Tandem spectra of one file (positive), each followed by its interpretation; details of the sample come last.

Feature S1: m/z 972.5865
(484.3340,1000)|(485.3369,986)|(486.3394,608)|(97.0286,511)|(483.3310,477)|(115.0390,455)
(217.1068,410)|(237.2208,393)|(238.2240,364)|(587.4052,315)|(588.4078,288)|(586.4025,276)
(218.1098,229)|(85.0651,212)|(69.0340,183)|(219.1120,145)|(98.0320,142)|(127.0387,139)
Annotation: Low-mass fragments fit 127.0387 C6H7O3+, 115.0390 C5H7O3+, 97.0286 C5H5O2+, 85.0651 C5H9O+. No formula scored well. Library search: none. RT = 20.6 min

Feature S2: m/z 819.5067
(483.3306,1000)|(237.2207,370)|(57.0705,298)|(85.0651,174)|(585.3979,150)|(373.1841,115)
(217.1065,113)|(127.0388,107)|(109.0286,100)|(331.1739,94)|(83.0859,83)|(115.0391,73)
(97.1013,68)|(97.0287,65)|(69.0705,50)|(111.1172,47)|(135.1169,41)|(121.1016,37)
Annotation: Low-mass fragments fit 127.0388 C6H7O3+, 115.0391 C5H7O3+, 109.0286 C6H5O2+, 97.1013 C7H13+, 97.0287 C5H5O2+, 85.0651 C5H9O+, 83.0859 C6H11+. No formula scored well. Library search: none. RT = 20.6 min

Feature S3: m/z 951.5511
(483.3313,1000) (C27H47O7+)|(237.2210,418) (C16H29O+)|(217.1061,384) (C10H17O5+)|(115.0391,305) (C5H7O3+)|(585.3968,228)|(97.0285,201) (C5H5O2+)
(83.0857,158) (C6H11+)|(85.0651,140) (C5H9O+)|(879.7411,140)|(599.4996,118)|(121.1010,111) (C9H13+)|(109.0283,99) (C6H5O2+)
(95.0858,96) (C7H11+)|(373.1860,88) (C18H29O8+)|(127.0386,81) (C6H7O3+)|(81.0700,77) (C6H9+)|(339.2866,74)|(97.1013,70) (C7H13+)
Annotation: Best ion formula, uncertain: C47H83O19+. This ion alone may not settle the call. Estimated probability 0.66. RT = 20.6 min

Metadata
Organism or sample type: Solanum
Instrument: Q Exactive Plus
Preparation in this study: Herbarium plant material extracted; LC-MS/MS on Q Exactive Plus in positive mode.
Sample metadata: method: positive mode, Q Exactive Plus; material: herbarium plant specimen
Study: RFA Herbarium Solanum samples 2018
